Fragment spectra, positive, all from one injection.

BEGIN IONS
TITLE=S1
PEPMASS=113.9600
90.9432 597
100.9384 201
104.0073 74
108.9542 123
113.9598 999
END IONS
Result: Likely inorganic or metal-containing ion. RT = 223 s

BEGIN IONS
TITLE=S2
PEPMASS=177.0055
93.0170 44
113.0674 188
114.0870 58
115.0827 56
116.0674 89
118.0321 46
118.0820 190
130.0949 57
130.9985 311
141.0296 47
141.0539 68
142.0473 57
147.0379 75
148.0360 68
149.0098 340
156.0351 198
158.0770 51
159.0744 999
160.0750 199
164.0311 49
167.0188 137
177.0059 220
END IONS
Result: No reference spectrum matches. No formula scored well. Precursor loses CO to 149.0098, CH2O2 to 130.9985. RT = 15 s

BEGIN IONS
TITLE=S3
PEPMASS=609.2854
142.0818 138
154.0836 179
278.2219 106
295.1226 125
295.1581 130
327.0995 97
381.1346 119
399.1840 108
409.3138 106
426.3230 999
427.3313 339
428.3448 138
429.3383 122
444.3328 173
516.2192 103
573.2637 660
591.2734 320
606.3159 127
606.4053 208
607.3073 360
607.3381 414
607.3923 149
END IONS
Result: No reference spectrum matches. No formula scored well. Precursor loses H2O to 591.2734, 2 H2O to 573.2637. RT = 248 s

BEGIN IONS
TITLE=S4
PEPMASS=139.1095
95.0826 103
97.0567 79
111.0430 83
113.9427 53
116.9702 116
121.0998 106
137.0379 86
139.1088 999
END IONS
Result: Tentative composition C7H16NaO+. A better scan would help confirm this. RT = 172 s

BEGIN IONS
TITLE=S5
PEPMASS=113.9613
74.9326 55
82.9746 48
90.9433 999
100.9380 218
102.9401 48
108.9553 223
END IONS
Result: Likely inorganic or metal-containing ion. RT = 3 s

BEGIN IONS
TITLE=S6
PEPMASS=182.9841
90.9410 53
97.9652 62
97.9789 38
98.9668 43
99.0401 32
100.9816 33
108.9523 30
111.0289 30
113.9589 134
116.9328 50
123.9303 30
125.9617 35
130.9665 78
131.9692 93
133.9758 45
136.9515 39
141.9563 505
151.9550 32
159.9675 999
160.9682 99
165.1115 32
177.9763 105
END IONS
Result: Likely inorganic or metal-containing ion. RT = 75 s

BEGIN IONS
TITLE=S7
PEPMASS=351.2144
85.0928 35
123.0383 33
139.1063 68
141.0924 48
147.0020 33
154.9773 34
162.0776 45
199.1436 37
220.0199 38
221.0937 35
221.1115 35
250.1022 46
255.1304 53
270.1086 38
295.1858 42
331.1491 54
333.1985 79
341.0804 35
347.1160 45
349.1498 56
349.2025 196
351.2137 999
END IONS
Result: Tentative composition C18H32NaO5+. The call may need more than this one scan. RT = 231 s

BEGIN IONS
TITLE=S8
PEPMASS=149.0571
93.0669 49 C2H9N2O2+
105.0283 166 C2H5N2O3+
105.0768 44
105.9582 57
122.0185 60
149.0561 999 C4H9N2O4+ (precursor)
END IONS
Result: Tentative composition C4H9N2O4+. May be an in-source fragment. RT = 222 s

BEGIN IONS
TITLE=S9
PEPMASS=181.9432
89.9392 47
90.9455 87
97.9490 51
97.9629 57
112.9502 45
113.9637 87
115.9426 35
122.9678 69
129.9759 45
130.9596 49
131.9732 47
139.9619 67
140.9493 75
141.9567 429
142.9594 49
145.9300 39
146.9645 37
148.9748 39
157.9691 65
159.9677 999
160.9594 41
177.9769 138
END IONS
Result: Likely inorganic or metal-containing ion. RT = 7 s

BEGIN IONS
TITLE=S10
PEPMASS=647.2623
321.1598 51
330.2583 45
333.0888 40
333.1615 53
334.1009 39
335.1247 999
335.1805 370
335.2206 77
336.1342 132
336.1911 156
337.1042 394
337.1573 36
337.2050 49
338.1065 57
351.2116 72
357.1803 40
408.2471 50
435.1501 40 C27H24NaO4+
440.0072 60
530.5275 39
644.0219 61
645.3250 41
END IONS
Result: Tentative composition C38H40NaO8+. A better scan would help confirm this. RT = 196 s

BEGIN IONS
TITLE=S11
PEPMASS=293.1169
99.0762 45
117.0693 45 C9H9+
135.1069 53
145.0635 76 C10H9O+
146.0678 50
161.0635 62
163.1078 102
174.8654 49
183.0770 50
184.9888 45
189.1140 47
198.0876 55
216.0510 52
233.0917 47
243.0772 62 C18H11O+
249.1522 52
251.1056 999 C17H15O2+
252.1080 180
259.0124 47
275.1482 49
283.1779 76
291.1945 50
END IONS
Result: Likely formula C19H16O3 ([M+H]+, ion C19H17O3+). RT = 202 s

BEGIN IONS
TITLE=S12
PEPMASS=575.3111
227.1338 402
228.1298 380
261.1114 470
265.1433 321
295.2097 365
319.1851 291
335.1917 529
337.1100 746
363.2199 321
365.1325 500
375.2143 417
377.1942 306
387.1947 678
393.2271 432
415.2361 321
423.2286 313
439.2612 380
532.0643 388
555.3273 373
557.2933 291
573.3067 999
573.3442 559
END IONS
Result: Tentative composition C28H47O12+. A better scan would help confirm this. Some main peaks are unassigned, so the spectrum may be mixed. RT = 228 s

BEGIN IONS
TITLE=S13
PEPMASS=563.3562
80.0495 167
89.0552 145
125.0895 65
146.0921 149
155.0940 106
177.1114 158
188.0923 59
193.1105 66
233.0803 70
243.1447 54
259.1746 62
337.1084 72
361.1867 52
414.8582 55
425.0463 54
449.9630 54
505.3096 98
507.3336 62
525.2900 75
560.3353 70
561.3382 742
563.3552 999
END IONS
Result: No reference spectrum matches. No formula scored well. Fragments with one fitting formula: 80.0495 C5H6N+. RT = 215 s

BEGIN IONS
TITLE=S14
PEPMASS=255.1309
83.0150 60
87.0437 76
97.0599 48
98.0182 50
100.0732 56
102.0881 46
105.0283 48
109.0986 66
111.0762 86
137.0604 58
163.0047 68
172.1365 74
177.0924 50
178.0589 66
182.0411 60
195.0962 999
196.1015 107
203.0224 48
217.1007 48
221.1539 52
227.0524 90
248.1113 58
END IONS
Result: Tentative composition C12H19N2O4+. May be an in-source fragment. Some main peaks are unassigned, so the spectrum may be mixed. RT = 149 s

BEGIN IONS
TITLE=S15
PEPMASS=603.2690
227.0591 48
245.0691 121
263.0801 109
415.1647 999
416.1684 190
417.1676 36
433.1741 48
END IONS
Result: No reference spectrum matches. Ranked ion formulas (unconfirmed): C32H44O9P+ (score 0.09, explains 100%). RT = 168 s

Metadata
Sample origin: Homo sapiens
MS platform: maXis
Study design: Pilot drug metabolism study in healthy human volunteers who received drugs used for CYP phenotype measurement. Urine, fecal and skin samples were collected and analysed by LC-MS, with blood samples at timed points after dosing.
Run details: material: skin; clinical group: healthy
Project: DrugMetabolism
Accession: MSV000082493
